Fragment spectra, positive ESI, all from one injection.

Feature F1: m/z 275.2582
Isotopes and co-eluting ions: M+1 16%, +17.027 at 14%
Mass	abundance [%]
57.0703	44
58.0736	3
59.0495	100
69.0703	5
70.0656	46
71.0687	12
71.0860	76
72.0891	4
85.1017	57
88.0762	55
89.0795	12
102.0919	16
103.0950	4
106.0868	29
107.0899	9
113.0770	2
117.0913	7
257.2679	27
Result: No confident match or formula. Retention time: 104 s. Energy setting: 35.

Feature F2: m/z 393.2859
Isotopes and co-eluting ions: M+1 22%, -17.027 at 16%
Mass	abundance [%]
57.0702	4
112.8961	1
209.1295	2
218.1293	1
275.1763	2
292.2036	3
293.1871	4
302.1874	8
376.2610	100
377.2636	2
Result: [M+NH4]+ of C21H33N3O3; best candidate, uncertain: CC(C)(C)C(=O)Nc1cc(NC(=O)C(C)(C)C)cc(NC(=O)C(C)(C)C)c1. Class: Benzene and substituted derivatives. (p = 0.66). Retention time: 104 s. Energy setting: 35.
Peak assignments: 57.0702 C4H9+; 376.2610 C21H34N3O3+ (NH3 lost)
Candidates for C21H33N3O3 [M+NH4]+, with the chance of each: CC(C)(C)C(=O)Nc1cc(NC(=O)C(C)(C)C)cc(NC(=O)C(C)(C)C)c1 (66%); N-[3,5-bis(2-methylbutanoylamino)phenyl]-2-methylbutanamide, CCC(C)C(=O)Nc1cc(NC(=O)C(C)CC)cc(NC(=O)C(C)CC)c1 (5%); something else (29%)

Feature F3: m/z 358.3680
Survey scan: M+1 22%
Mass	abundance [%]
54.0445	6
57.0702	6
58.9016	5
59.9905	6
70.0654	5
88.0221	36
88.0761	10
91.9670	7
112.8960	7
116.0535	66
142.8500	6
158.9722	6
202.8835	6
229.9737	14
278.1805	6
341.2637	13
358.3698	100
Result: Composition C22H48NO2+; not identified further. This scan alone may not settle the call. Some main peaks are unassigned, so the spectrum may be mixed. Retention time: 105 s. Energy setting: 35.

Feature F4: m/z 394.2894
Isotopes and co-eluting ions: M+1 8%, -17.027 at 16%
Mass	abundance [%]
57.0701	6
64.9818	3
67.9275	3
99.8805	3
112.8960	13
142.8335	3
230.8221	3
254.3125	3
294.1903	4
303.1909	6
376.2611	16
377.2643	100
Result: Ion formula probably C21H37N4O3+. The selected precursor is its M+1 isotope peak. Retention time: 105 s. Energy setting: 35.

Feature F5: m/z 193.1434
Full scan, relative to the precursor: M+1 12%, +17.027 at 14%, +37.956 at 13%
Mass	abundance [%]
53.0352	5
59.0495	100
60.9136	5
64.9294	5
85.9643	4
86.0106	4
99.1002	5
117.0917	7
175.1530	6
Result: Composition C9H21O4+; not identified further. This scan alone may not settle the call. (p = 0.96). Retention time: 105 s. Energy setting: 35.
Peak assignments: 59.0495 C3H7O+ (C6H14O3 lost); 117.0917 C6H13O2+ (C3H8O2 lost)

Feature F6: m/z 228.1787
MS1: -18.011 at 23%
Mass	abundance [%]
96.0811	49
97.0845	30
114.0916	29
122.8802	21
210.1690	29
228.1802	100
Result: Composition C12H23N2O2+; not identified further. The selected precursor is its M+1 isotope peak. Retention time: 105 s. Energy setting: 35.

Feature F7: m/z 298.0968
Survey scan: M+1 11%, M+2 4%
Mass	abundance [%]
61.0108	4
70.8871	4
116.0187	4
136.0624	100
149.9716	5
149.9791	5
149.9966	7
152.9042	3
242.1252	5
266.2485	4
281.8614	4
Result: [M+H]+ of C11H15N5O3S; a weak lead is 5'-methylthioadenosine, CSCC1OC(n2cnc3c(N)ncnc32)C(O)C1O or something close to it. (p = 0.69). Retention time: 105 s. Energy setting: 35.
Peak assignments: 61.0108 C2H5S+; 136.0624 C5H6N5+ (C6H10O3S lost)
Candidates for C11H15N5O3S [M+H]+, with the chance of each: 5'-methylthioadenosine, CSCC1OC(n2cnc3c(N)ncnc32)C(O)C1O (34%); something else (66%)

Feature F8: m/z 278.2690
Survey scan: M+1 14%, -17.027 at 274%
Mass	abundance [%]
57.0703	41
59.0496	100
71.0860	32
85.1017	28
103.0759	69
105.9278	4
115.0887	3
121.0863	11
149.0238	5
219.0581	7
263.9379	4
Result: [M+NH4]+ of C15H32O3; a weak lead is 1-[2-(2-methoxyethoxy)ethoxy]decane, CCCCCCCCCCOCCOCCOC or something close to it. Class: Organooxygen compounds. (p = 0.52). Retention time: 107 s. Energy setting: 35.
Peak assignments: 57.0703 C4H9+; 59.0496 C3H7O+; 71.0860 C5H11+; 85.1017 C6H13+ (C9H23NO3 lost); 103.0759 C5H11O2+ (C10H25NO lost); 121.0863 C5H13O3+ (C10H23N lost)
Candidates for C15H32O3 [M+NH4]+, with the chance of each: 1-[2-(2-methoxyethoxy)ethoxy]decane, CCCCCCCCCCOCCOCCOC (52%); 2-(1-decoxypropan-2-yloxy)ethanol, CCCCCCCCCCOCC(C)OCCO (4%); something else (44%)

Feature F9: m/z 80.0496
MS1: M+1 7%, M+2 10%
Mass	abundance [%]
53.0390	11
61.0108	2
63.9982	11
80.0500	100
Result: Ion formula probably C5H6N+. May be an in-source fragment. Retention time: 107 s. Energy setting: 35.

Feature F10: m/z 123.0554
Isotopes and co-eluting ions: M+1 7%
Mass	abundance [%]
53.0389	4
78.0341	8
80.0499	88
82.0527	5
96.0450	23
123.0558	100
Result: [M+H]+ of C6H6N2O; probably Nicotinamide, NC(=O)c1cccnc1 or a near isomer. Class: Pyridines and derivatives. (p = 0.72). Retention time: 108 s. Energy setting: 35.
Peak assignments: 53.0389 C4H5+ (C2H2N2O lost); 78.0341 C5H4N+ (CH3NO lost); 80.0499 C5H6N+ (HNCO lost); 96.0450 C5H6NO+ (HCN lost); 123.0558 C6H7N2O+ precursor
Candidates for C6H6N2O [M+H]+, with the chance of each: Nicotinamide, NC(=O)c1cccnc1 (44%); something else (56%)

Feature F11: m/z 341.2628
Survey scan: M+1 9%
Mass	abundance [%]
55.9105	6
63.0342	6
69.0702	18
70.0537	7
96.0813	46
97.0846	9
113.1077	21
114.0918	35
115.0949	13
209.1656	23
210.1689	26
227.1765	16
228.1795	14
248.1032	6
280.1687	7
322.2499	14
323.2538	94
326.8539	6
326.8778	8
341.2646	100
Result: Composition C18H34N3O3+; not identified further. Class: Lactams. The selected precursor is its M+1 isotope peak. (p = 0.97). Retention time: 108 s. Energy setting: 35.

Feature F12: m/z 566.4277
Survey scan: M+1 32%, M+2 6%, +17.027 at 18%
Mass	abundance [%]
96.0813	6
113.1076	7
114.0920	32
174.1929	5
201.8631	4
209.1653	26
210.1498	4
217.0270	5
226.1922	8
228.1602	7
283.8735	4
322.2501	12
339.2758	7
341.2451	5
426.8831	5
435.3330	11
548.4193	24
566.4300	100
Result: [M+H]+ of C30H55N5O5; best candidate, uncertain: O=C1CCCCCNC(=O)CCCCCNC(=O)CCCCCNC(=O)CCCCCNC(=O)CCCCCN1. (p = 0.57). Retention time: 108 s. Energy setting: 35.
Peak assignments: 96.0813 C6H10N+; 113.1076 C6H13N2+; 114.0920 C6H12NO+; 209.1653 C12H21N2O+; 210.1498 C12H20NO2+; 226.1922 C12H24N3O+; 228.1602 C12H22NO3+; 322.2501 C18H32N3O2+; 339.2758 C18H35N4O2+; 341.2451 C18H33N2O4+; 548.4193 C30H54N5O4+ (H2O lost); 566.4300 C30H56N5O5+ precursor
Candidates for C30H55N5O5 [M+H]+, with the chance of each: O=C1CCCCCNC(=O)CCCCCNC(=O)CCCCCNC(=O)CCCCCNC(=O)CCCCCN1 (57%); something else (43%)

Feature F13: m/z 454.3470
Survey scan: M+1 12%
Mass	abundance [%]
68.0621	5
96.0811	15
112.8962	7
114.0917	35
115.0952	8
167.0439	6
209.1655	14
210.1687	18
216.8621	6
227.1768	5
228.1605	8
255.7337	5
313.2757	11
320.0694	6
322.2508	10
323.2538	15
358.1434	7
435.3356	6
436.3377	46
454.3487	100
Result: Ion formula probably C24H45N4O4+. The selected precursor is its M+1 isotope peak. Retention time: 109 s. Energy setting: 35.

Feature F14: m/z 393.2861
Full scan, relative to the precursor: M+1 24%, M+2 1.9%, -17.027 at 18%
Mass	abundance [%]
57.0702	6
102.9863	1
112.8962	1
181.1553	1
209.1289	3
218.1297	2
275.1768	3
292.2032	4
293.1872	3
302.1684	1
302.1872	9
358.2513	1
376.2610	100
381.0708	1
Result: [M+NH4]+ of C21H33N3O3; a weak lead is CC(C)(C)C(=O)Nc1cc(NC(=O)C(C)(C)C)cc(NC(=O)C(C)(C)C)c1 or something close to it. Class: Benzene and substituted derivatives. (p = 0.51). Retention time: 109 s. Energy setting: 35.
Peak assignments: 57.0702 C4H9+; 376.2610 C21H34N3O3+ (NH3 lost)
Candidates for C21H33N3O3 [M+NH4]+, with the chance of each: CC(C)(C)C(=O)Nc1cc(NC(=O)C(C)(C)C)cc(NC(=O)C(C)(C)C)c1 (36%); something else (64%)

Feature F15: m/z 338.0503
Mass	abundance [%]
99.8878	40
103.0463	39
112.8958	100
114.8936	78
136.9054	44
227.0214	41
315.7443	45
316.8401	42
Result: Likely inorganic or metal-containing ion. (p = 0.65). Retention time: 110 s. Energy setting: 35.

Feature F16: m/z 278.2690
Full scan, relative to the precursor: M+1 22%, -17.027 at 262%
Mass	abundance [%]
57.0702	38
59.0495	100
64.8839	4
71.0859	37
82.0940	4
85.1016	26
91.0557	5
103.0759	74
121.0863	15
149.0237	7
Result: [M+NH4]+ of C15H32O3; a weak lead is 1-[2-(2-methoxyethoxy)ethoxy]decane, CCCCCCCCCCOCCOCCOC or something close to it. Class: Organooxygen compounds. (p = 0.52). Retention time: 111 s. Energy setting: 35.
Peak assignments: 57.0702 C4H9+; 59.0495 C3H7O+; 71.0859 C5H11+; 85.1016 C6H13+ (C9H23NO3 lost); 103.0759 C5H11O2+ (C10H25NO lost); 121.0863 C5H13O3+ (C10H23N lost)
Candidates for C15H32O3 [M+NH4]+, with the chance of each: 1-[2-(2-methoxyethoxy)ethoxy]decane, CCCCCCCCCCOCCOCCOC (52%); 2-(1-decoxypropan-2-yloxy)ethanol, CCCCCCCCCCOCC(C)OCCO (4%); something else (44%)

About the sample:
Source: Vibrio cholerae
Mass spectrometer: Thermo Fusion Orbitrap
Study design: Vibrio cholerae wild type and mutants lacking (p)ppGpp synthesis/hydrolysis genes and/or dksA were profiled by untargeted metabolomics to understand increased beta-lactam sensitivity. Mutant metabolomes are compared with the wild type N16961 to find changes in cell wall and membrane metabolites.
Material: bacterial cells
Strain: N16961 background
Method: hilic pos
Sample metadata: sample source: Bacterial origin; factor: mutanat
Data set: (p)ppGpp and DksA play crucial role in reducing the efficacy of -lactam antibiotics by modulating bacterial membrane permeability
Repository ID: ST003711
